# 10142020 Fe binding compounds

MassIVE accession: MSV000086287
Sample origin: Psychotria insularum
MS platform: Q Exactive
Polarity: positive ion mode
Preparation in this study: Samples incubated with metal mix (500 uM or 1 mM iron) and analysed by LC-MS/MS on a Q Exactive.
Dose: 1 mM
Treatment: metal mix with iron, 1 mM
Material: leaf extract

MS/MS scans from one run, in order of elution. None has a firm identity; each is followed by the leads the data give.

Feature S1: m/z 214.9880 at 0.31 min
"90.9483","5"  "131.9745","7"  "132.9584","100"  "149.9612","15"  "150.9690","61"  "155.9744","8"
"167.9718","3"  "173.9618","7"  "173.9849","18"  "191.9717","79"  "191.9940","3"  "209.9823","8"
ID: Likely inorganic or metal-containing ion. Estimated probability 0.80.

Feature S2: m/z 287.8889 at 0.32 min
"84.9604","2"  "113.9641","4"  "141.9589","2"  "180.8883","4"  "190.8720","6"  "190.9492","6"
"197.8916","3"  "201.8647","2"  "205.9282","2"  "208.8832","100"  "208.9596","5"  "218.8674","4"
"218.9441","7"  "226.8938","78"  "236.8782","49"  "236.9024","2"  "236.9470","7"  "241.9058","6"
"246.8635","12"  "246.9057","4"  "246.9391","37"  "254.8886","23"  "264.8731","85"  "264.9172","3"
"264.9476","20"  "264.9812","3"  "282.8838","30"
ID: Likely inorganic or metal-containing ion. Estimated probability 0.80.

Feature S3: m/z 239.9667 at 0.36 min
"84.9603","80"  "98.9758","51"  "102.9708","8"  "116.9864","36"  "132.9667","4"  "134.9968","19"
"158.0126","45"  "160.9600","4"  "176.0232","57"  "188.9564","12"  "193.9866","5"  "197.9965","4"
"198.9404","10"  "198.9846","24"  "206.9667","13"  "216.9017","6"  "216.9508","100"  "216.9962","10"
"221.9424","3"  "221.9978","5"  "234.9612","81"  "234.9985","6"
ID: Likely inorganic or metal-containing ion. Estimated probability 0.80.

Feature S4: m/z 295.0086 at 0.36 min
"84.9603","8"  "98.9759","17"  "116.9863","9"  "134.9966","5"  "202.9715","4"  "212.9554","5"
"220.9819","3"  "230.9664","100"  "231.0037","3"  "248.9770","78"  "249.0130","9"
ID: Likely inorganic or metal-containing ion. Estimated probability 0.80.

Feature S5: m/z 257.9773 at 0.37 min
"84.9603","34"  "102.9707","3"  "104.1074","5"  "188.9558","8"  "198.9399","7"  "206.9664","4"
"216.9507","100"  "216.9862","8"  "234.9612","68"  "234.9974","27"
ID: Likely inorganic or metal-containing ion. Estimated probability 0.80.

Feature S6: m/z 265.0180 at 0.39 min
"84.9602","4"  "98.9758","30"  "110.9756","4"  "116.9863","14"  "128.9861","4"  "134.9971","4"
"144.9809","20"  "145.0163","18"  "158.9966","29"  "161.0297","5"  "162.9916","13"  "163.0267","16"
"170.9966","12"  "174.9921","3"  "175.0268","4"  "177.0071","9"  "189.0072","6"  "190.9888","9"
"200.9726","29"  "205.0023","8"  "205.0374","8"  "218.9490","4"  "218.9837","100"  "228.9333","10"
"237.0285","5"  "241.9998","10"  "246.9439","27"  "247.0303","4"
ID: Reads as calcium adduct ion (CaC6H13N2O5S+). Estimated probability 0.61.

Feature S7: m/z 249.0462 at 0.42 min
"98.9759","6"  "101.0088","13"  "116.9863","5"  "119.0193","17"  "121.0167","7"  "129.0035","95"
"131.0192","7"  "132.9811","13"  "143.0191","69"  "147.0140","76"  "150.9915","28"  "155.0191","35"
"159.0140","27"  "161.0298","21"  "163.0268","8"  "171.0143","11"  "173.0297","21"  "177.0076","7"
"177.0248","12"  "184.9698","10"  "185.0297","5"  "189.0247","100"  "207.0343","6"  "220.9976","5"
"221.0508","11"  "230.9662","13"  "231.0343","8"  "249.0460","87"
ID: Mass differences fit CO to 221.0508, C2H4O2 to 189.0247.

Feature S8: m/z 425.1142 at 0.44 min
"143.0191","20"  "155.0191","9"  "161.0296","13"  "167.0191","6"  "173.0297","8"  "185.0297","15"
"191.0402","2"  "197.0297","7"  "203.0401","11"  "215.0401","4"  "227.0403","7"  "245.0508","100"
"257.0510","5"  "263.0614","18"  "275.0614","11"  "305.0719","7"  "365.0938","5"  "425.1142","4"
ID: Mass differences fit C6H10O5 to 263.0614, C6H12O6 to 245.0508.

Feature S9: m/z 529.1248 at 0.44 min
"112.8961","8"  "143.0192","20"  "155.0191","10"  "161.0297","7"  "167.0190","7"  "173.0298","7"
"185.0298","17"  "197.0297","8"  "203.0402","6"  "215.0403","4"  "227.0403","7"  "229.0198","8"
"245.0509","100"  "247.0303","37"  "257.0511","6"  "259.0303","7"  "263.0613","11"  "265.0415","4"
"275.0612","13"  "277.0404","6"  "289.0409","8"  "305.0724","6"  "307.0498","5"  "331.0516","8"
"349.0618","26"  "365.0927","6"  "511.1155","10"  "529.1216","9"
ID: Mass differences fit H2O to 511.1155, C6H12O6 to 349.0618.

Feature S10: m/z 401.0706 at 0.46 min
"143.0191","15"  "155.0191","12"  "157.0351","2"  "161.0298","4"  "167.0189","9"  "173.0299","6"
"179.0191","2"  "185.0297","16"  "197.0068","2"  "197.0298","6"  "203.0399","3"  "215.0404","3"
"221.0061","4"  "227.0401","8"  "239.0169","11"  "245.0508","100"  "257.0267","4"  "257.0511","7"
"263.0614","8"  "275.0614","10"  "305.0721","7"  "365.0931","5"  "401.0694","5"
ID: Mass differences fit C6H10O5 to 239.0169. Formula candidates: C10H18N4O11P+ 0.31.

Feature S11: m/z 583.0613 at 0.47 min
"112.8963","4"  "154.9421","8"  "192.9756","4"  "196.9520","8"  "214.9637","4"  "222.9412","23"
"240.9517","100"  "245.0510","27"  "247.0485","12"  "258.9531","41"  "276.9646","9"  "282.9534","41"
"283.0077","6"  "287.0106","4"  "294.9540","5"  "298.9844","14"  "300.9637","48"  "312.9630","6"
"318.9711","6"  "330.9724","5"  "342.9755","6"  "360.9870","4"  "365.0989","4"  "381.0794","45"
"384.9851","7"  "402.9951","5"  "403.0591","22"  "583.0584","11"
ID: Likely inorganic or metal-containing ion. Estimated probability 0.80.

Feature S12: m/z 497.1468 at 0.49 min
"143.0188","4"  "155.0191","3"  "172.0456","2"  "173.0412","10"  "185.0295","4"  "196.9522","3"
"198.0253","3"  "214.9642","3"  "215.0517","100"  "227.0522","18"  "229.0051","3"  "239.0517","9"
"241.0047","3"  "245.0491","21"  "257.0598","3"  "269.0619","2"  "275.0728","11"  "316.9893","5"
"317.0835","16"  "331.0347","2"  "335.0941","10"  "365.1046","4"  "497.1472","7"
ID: Mass differences fit C6H12O6 to 317.0835, C12H20O10 to 173.0412.

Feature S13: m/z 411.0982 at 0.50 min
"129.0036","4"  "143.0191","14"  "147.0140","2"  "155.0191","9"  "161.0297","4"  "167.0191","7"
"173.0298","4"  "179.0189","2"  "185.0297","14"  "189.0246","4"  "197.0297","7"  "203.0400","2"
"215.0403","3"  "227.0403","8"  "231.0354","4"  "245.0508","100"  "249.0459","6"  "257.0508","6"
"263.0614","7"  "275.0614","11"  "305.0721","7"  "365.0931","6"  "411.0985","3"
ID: Formula candidates: C16H19N4O7S+ 0.25.

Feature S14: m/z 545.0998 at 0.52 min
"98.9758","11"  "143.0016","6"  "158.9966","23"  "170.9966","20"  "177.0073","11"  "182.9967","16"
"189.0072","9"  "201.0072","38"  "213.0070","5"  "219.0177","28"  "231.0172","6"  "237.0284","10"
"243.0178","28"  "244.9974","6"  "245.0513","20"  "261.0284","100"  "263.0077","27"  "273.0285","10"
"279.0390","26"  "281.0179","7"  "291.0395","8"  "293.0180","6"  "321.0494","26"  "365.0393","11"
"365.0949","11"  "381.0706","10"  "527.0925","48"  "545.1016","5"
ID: Mass differences fit H2O to 527.0925, C6H12O6 to 365.0393. Formula candidates: C28H21N2O8S+ 0.10.

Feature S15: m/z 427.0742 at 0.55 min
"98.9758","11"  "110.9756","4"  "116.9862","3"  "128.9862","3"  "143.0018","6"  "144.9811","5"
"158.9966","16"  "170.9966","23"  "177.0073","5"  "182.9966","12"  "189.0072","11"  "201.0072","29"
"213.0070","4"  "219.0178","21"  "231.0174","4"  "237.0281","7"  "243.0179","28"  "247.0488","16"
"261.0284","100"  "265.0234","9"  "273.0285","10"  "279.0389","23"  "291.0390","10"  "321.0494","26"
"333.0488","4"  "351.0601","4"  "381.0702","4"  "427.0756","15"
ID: Likely metal adduct ion. Estimated probability 0.58.

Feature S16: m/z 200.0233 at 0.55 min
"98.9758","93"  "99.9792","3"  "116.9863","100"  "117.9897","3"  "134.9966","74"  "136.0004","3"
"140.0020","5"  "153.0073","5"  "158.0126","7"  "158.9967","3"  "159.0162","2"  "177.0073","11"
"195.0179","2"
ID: Likely inorganic or metal-containing ion. Estimated probability 0.80.

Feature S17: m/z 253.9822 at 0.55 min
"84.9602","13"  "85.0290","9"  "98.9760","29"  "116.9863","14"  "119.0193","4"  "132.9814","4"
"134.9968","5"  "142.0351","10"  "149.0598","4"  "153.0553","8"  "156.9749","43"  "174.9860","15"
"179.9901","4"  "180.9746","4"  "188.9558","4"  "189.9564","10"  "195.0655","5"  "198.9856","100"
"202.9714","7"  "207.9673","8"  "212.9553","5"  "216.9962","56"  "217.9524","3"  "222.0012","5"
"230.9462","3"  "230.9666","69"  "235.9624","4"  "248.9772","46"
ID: Likely inorganic or metal-containing ion. Estimated probability 0.80.

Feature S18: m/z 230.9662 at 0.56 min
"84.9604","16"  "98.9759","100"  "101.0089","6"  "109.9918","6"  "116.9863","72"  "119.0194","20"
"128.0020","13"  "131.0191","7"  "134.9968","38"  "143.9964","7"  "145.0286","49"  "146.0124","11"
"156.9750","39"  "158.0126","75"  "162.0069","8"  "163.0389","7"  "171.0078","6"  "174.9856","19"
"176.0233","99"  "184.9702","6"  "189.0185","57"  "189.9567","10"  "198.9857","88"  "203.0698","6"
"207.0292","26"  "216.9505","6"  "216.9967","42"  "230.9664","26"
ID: Likely inorganic or metal-containing ion. This scan alone may not settle the call. Estimated probability 0.76.

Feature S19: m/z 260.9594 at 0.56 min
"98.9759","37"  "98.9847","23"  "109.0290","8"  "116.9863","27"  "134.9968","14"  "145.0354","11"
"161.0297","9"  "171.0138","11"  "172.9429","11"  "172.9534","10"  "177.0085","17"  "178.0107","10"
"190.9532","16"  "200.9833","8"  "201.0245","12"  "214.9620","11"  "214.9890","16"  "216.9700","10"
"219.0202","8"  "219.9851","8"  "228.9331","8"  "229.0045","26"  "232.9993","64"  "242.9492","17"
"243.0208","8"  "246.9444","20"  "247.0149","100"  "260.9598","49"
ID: Mass differences fit H2O to 242.9492.
